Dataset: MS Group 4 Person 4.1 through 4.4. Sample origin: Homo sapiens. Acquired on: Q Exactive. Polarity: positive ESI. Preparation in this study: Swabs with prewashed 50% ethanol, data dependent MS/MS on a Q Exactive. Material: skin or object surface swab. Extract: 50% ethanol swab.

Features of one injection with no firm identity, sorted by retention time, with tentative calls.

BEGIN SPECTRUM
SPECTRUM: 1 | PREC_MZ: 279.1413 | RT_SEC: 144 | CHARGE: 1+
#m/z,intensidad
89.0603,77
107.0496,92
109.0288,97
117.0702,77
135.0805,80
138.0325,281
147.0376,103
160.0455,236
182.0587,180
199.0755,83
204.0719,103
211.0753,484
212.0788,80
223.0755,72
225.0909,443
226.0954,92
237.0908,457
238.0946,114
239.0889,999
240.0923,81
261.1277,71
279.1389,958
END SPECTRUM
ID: Low-mass fragments fit 117.0702 C9H9+, 89.0603 C4H9O2+.

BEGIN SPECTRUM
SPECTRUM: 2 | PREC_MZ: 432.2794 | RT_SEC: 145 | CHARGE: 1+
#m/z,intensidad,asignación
87.0446,67,C4H7O2+
89.0602,999,C4H9O2+
90.0635,56,
133.0860,713,
134.0893,52,
177.1121,213,
415.2537,213,C18H39O10+ loss of NH3
416.2574,54,
END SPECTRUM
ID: [M+NH4]+ of C18H38O10, probably Nonaethylene glycol, OCCOCCOCCOCCOCCOCCOCCOCCOCCO.
Candidates for C18H38O10 [M+NH4]+, with the chance of each: Nonaethylene glycol, OCCOCCOCCOCCOCCOCCOCCOCCOCCO 0.87; not listed 0.13

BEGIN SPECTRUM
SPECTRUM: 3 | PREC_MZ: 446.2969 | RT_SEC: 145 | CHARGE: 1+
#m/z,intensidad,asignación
87.0446,75,C4H7O2+
89.0602,897,C4H9O2+
90.0636,42,
103.0757,999,C5H11O2+
104.0790,66,
133.0860,624,
134.0891,42,
147.1015,372,C7H15O3+
177.1121,191,
289.0373,40,
429.2692,204,C19H41O10+ loss of NH3
430.2733,52,
END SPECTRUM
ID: [M+NH4]+ of C19H40O10, probably nonaethylene glycol monomethyl ether, COCCOCCOCCOCCOCCOCCOCCOCCOCCO.
Candidates for C19H40O10 [M+NH4]+, with the chance of each: nonaethylene glycol monomethyl ether, COCCOCCOCCOCCOCCOCCOCCOCCOCCO 0.73; not listed 0.27

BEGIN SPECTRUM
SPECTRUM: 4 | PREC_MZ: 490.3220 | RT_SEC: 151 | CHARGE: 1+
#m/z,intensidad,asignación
87.0446,96,C4H7O2+
89.0602,919,C4H9O2+
90.0635,48,
103.0758,999,C5H11O2+
104.0791,70,
117.0913,40,C6H13O2+
133.0860,632,
134.0892,44,
147.1016,391,C7H15O3+
177.1124,205,
429.1630,76,
473.2954,153,C21H45O11+ loss of NH3
474.2985,42,
490.3218,44,C21H48NO11+ (precursor)
END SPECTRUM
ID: [M+NH4]+ of C21H44O11, probably COCCOCCOCCOCCOCCOCCOCCOCCOCCOCCO.
Candidates for C21H44O11 [M+NH4]+, with the chance of each: COCCOCCOCCOCCOCCOCCOCCOCCOCCOCCO 0.75; not listed 0.25

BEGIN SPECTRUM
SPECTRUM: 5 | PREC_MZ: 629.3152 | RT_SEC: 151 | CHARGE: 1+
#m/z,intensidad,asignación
87.0453,5,
89.0603,17,C4H9O2+
133.0861,11,
181.0495,24,C9H9O4+
570.3271,7,
611.3363,6,
629.3152,999,C26H54KO14+ (precursor)
END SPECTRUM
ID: [M+K]+ of C26H54O14, probably HO-PEG13-OH, OCCOCCOCCOCCOCCOCCOCCOCCOCCOCCOCCOCCOCCO. This ion alone may not settle the call.

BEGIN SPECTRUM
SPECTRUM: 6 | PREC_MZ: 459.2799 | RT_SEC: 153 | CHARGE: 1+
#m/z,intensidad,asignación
87.0446,102,C4H7O2+
89.0602,999,C4H9O2+
90.0635,50,
133.0860,582,
134.0893,44,
170.0810,66,
177.1121,149,
181.0494,62,C9H9O4+
END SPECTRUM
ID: [M+H]+ of C20H42O11, probably decaethylene glycol, OCCOCCOCCOCCOCCOCCOCCOCCOCCOCCO.
Candidates for C20H42O11 [M+H]+, with the chance of each: decaethylene glycol, OCCOCCOCCOCCOCCOCCOCCOCCOCCOCCO 0.90; not listed 0.10

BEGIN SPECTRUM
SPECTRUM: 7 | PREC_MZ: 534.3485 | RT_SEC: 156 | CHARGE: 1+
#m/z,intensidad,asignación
87.0446,124,C4H7O2+
89.0602,952,C4H9O2+
90.0635,45,
103.0758,999,C5H11O2+
104.0790,69,
131.0705,46,C6H11O3+
133.0860,699,
134.0892,48,
147.1016,410,C7H15O3+
177.1121,200,
517.3221,119,C23H49O12+ loss of NH3
518.3258,46,
534.3461,56,C23H52NO12+ (precursor)
END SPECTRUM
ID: [M+NH4]+ of C23H48O12, probably COCCOCCOCCOCCOCCOCCOCCOCCOCCOCCOCCO.
Candidates for C23H48O12 [M+NH4]+, with the chance of each: COCCOCCOCCOCCOCCOCCOCCOCCOCCOCCOCCO 0.77; not listed 0.23

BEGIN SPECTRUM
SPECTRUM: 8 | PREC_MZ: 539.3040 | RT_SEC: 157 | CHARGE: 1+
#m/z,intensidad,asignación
89.0602,16,C4H9O2+
133.0861,10,
147.0445,10,C9H7O2+
155.0704,10,C8H11O3+
181.0495,204,C9H9O4+
182.0531,20,
197.0809,9,C10H13O4+
199.0598,14,C9H11O5+
219.1017,60,C13H15O3+
325.0919,9,
539.3043,999,C23H48NaO12+ (precursor)
END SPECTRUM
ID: Tentatively COCCOCCOCCOCCOCCOCCOCCOCCOCCOCCOCCO (C23H48O12, [M+Na]+). This ion alone may not settle the call.

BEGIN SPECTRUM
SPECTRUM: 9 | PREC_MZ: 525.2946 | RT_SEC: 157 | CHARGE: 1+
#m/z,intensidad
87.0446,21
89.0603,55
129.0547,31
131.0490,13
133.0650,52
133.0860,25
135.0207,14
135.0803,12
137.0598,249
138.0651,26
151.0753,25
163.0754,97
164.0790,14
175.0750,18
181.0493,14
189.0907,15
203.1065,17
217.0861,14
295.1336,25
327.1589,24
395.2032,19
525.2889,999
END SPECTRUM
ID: Candidate ion formulas, none certain: C30H41N2O6+ (92% of fragment height). Low-mass fragments fit 89.0603 C4H9O2+, 87.0446 C4H7O2+. Possible markers: 89.0603 (polyethylene glycol unit).

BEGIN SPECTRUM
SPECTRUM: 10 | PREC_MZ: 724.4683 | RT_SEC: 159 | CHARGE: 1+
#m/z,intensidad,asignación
87.0446,199,C4H7O2+
89.0603,999,C4H9O2+
90.0636,60,
131.0704,61,C6H11O3+
133.0860,708,
134.0894,59,
175.0965,44,C8H15O4+
177.1122,223,
679.4111,48,C30H63O16+ loss of C2H7N
724.4687,113,C32H70NO16+ (precursor)
END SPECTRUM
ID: Tentative composition C32H70NO16+.
Candidates for C32H66O16 [M+NH4]+, with the chance of each: OCCOCCOCCOCCOCCOCCOCCOCCCCOCCOCCOCCOCCOCCOCCOCCO (in silico) 0.11; CCOCCOCCOCCOCCOCCOCCOCCOCCOCCOCCOCCOCCOCCOCCOCCO 0.04; not listed 0.85

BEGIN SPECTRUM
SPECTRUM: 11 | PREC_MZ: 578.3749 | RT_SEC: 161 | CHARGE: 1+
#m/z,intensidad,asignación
87.0446,129,C4H7O2+
89.0602,953,C4H9O2+
90.0634,44,
103.0758,999,C5H11O2+
104.0791,66,
117.0911,51,C6H13O2+
131.0705,41,C6H11O3+
133.0860,670,
134.0892,54,
147.1015,396,C7H15O3+
177.1121,205,
261.0417,75,
317.0677,57,
561.3483,85,C25H53O13+ loss of NH3
578.3727,53,C25H56NO13+ (precursor)
END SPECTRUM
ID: [M+NH4]+ of C25H52O13, probably COCCOCCOCCOCCOCCOCCOCCOCCOCCOCCOCCOCCO.
Candidates for C25H52O13 [M+NH4]+, with the chance of each: COCCOCCOCCOCCOCCOCCOCCOCCOCCOCCOCCOCCO 0.70; not listed 0.30

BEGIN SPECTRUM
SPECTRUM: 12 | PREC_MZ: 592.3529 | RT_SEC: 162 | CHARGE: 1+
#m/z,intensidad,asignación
87.0446,131,C4H7O2+
89.0602,999,C4H9O2+
90.0635,51,
117.0549,44,C5H9O3+
131.0704,43,C6H11O3+
133.0860,686,
134.0893,50,
177.1121,205,
205.1069,122,C9H17O5+
END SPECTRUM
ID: Ion C25H54NO14+, likely [M+NH4]+ of C25H50O14; structure open.
Candidates for C25H50O14 [M+NH4]+, with the chance of each: O=C(O)CCOCCOCCOCCOCCOCCOCCOCCOCCOCCOCCOCCO 0.13; O=COCCOCCOCCOCCOCCOCCOCCOCCOCCOCCOCCOCCO (in silico) 0.12; COC(=O)COCCOCCOCCOCCOCCOCCOCCOCCOCCOCCOCCO 0.09; not listed 0.66

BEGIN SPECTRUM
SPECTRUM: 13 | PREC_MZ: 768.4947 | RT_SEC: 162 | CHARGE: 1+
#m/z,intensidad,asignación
87.0446,226,C4H7O2+
89.0602,999,C4H9O2+
90.0635,59,
131.0704,72,C6H11O3+
133.0860,694,
134.0893,62,
175.0966,45,C8H15O4+
177.1121,225,
768.4948,104,C34H74NO17+ (precursor)
END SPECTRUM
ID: Ion C34H74NO17+, likely [M+NH4]+ of C34H70O17; structure open. Class: Organooxygen compounds.
Candidates for C34H70O17 [M+NH4]+, with the chance of each: CCOCCOCCOCCOCCOCCOCCOCCOCCOCCOCCOCCOCCOCCOCCOCCOCCO (in silico) 0.14; not listed 0.86

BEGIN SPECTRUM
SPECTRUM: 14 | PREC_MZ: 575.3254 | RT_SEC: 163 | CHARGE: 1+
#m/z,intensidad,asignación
87.0446,181,C4H7O2+
89.0603,999,C4H9O2+
90.0635,44,
117.0549,44,C5H9O3+
131.0703,43,C6H11O3+
133.0860,582,
134.0894,46,
177.1121,137,
205.1069,63,C9H17O5+
END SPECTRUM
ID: Tentative composition C25H51O14+. This ion alone may not settle the call.

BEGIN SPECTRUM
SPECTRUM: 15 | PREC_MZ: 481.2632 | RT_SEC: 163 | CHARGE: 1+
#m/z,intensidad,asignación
87.0447,21,C4H7O2+
89.0602,67,C4H9O2+
133.0861,37,
137.0239,16,C7H5O3+
137.0598,280,C8H9O2+
138.0631,31,
151.0390,20,C8H7O3+
155.0706,11,C8H11O3+
181.0496,14,C9H9O4+
265.0858,24,
285.1121,31,
297.1124,37,
421.1656,12,
481.2620,999,C20H42NaO11+ (precursor)
END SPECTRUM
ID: Tentatively decaethylene glycol, OCCOCCOCCOCCOCCOCCOCCOCCOCCOCCO (C20H42O11, [M+Na]+). This scan alone may not settle the call.
Candidates for C20H42O11 [M+Na]+, with the chance of each: decaethylene glycol, OCCOCCOCCOCCOCCOCCOCCOCCOCCOCCO 0.51; not listed 0.49
